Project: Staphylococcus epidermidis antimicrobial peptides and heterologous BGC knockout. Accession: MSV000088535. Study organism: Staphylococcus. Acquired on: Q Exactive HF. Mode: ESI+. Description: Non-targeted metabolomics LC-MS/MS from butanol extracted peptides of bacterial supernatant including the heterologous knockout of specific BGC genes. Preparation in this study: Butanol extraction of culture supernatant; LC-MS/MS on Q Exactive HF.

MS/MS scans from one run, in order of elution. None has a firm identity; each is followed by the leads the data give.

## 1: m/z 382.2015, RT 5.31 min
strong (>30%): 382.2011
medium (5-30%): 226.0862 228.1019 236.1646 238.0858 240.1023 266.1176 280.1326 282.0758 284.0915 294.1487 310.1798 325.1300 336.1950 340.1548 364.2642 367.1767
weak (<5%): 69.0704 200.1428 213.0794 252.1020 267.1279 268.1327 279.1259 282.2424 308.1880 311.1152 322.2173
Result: Composition C23H28NO4+; not identified further.

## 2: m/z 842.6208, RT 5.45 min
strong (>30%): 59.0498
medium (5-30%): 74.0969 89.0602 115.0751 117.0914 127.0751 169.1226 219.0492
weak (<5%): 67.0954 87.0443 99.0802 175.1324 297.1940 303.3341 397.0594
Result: Small ions: 169.1226 C10H17O2+, 117.0914 C6H13O2+, 89.0602 C4H9O2+, 74.0969 C4H12N+.

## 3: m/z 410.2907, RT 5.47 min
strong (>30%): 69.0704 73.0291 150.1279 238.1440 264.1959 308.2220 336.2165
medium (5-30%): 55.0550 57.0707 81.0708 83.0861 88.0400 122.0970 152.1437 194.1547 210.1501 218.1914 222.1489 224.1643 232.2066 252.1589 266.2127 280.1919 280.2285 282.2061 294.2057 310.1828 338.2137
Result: Best ion formula, uncertain: C23H40NO5+. Estimated probability 0.84.
Fragment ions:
- 55.0550 C4H7+
- 57.0707 C4H9+
- 69.0704 C5H9+
- 73.0291 C3H5O2+
- 81.0708 C6H9+
- 83.0861 C6H11+
- 88.0400 C3H6NO2+
- 122.0970 C8H12N+
- 150.1279 C10H16N+
- 152.1437 C10H18N+
- 194.1547 C12H20NO+
- 210.1501 C12H20NO2+
- 218.1914 C15H24N+
- 222.1489 C13H20NO2+
- 224.1643 C13H22NO2+
- 232.2066 C16H26N+
- 238.1440 C13H20NO3+
- 264.1959 C16H26NO2+
- 266.2127 C16H28NO2+
- 280.1919 C16H26NO3+
- 280.2285 C17H30NO2+
- 308.2220 C18H30NO3+

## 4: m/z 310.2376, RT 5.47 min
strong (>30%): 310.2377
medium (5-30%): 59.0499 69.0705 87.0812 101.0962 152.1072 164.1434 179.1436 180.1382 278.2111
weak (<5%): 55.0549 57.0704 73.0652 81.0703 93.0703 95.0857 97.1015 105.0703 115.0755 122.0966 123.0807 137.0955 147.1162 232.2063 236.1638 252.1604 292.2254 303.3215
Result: C18H32NO3+; most likely C18H31NO3 as [M+H]+. No structure assigned. Estimated probability 0.80.
Fragment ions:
- 55.0549 C4H7+
- 57.0704 C4H9+
- 59.0499 C3H7O+
- 69.0705 C5H9+
- 73.0652 C4H9O+
- 81.0703 C6H9+
- 87.0812 C5H11O+
- 93.0703 C7H9+
- 95.0857 C7H11+
- 97.1015 C7H13+
- 101.0962 C6H13O+
- 105.0703 C8H9+
- 115.0755 C6H11O2+
- 122.0966 C8H12N+
- 123.0807 C8H11O+
- 137.0955 C9H13O+
- 152.1072 C9H14NO+
- 164.1434 C11H18N+
- 179.1436 C12H19O+
- 180.1382 C11H18NO+
- 232.2063 C16H26N+ loss of C2H6O3
- 252.1604 C14H22NO3+ loss of C4H10
- 310.2377 C18H32NO3+ precursor

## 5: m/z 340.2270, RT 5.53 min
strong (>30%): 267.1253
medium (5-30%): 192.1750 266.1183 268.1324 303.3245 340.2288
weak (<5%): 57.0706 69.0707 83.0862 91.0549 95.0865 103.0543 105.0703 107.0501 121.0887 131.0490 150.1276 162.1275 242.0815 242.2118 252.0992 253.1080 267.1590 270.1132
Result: Best ion formula, uncertain: C22H30NO2+.

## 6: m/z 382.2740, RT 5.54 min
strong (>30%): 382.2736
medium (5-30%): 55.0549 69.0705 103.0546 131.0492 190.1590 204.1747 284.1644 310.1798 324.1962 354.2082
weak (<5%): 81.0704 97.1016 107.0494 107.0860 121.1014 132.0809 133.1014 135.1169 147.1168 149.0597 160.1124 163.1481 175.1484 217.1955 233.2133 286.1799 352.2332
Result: Composition C25H36NO2+; not identified further. Estimated probability 0.98.
Fragment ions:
- 55.0549 C4H7+
- 69.0705 C5H9+
- 81.0704 C6H9+
- 97.1016 C7H13+
- 103.0546 C8H7+
- 107.0494 C7H7O+
- 107.0860 C8H11+
- 121.1014 C9H13+
- 131.0492 C9H7O+
- 132.0809 C9H10N+
- 133.1014 C10H13+
- 135.1169 C10H15+
- 147.1168 C11H15+
- 149.0597 C9H9O2+
- 160.1124 C11H14N+
- 163.1481 C12H19+
- 175.1484 C13H19+
- 190.1590 C13H20N+
- 204.1747 C14H22N+
- 217.1955 C16H25+
- 284.1644 C18H22NO2+ loss of C7H14
- 324.1962 C21H26NO2+ loss of C4H10
- 382.2736 C25H36NO2+ precursor

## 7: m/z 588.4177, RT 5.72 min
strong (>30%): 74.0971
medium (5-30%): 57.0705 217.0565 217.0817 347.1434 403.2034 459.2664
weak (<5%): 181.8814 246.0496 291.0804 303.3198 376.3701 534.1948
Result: Small ions: 74.0971 C4H12N+, 57.0705 C4H9+.

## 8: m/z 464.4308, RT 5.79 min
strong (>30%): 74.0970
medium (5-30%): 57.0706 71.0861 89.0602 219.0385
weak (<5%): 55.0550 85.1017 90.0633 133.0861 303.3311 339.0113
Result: Small ions: 89.0602 C4H9O2+, 74.0970 C4H12N+, 71.0861 C5H11+. Commonly read as 89.0602 (polyethylene glycol unit), though other structures fit.

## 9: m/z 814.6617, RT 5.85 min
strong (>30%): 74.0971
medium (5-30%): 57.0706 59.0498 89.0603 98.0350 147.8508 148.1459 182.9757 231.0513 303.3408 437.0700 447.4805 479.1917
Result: Small ions: 98.0350 C3H4N3O+, 89.0603 C4H9O2+, 74.0971 C4H12N+.

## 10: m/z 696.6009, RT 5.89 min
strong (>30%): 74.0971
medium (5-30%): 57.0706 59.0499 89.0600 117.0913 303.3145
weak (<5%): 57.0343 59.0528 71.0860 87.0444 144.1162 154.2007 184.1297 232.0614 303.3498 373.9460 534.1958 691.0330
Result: Small ions: 117.0913 C6H13O2+, 89.0600 C4H9O2+, 74.0971 C4H12N+.

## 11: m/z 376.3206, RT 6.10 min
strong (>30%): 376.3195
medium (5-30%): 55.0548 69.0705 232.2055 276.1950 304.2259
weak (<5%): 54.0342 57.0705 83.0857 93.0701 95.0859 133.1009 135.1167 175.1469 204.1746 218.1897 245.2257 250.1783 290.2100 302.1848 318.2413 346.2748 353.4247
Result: Small ions: 135.1167 C10H15+, 95.0859 C7H11+, 93.0701 C7H9+, 83.0857 C6H11+, 69.0705 C5H9+, 55.0548 C4H7+, 54.0342 C3H4N+.

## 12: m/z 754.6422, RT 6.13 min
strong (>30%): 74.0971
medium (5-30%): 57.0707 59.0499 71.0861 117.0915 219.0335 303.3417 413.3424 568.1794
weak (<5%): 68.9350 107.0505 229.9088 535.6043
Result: Small ions: 117.0915 C6H13O2+, 74.0971 C4H12N+, 71.0861 C5H11+.

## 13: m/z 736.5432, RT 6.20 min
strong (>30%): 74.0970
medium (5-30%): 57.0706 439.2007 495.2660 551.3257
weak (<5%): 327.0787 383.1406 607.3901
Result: Small ions: 74.0970 C4H12N+. Ranked ion formulas (unconfirmed): C46H75NO4P+ (score 0.13, explains 60%).

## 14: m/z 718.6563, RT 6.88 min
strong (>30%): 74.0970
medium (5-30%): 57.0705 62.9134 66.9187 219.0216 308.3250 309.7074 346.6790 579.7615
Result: Small ions: 74.0970 C4H12N+, 57.0705 C4H9+. Ranked ion formulas (unconfirmed): C42H88NO7+ (score 0.50, explains 42%).

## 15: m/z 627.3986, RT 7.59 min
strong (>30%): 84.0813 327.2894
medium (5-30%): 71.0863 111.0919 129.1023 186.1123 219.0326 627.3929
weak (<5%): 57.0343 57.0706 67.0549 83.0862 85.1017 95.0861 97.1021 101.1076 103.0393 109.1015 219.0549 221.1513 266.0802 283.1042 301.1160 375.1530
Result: Small ions: 129.1023 C6H13N2O+, 111.0919 C6H11N2+, 84.0813 C5H10N+. Commonly read as 84.0813 (lysine or pipecolate immonium), though other structures fit. Ranked ion formulas (unconfirmed): C29H60N2O10P+ (score 0.10, explains 79%).

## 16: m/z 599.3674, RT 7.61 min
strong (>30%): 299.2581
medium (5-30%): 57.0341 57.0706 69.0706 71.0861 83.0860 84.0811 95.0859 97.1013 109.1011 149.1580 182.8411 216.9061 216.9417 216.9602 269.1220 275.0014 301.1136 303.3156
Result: Small ions: 109.1011 C8H13+, 97.1013 C7H13+, 95.0859 C7H11+, 84.0811 C5H10N+, 83.0860 C6H11+, 71.0861 C5H11+, 69.0706 C5H9+. Commonly read as 84.0811 (lysine or pipecolate immonium), though other structures fit.
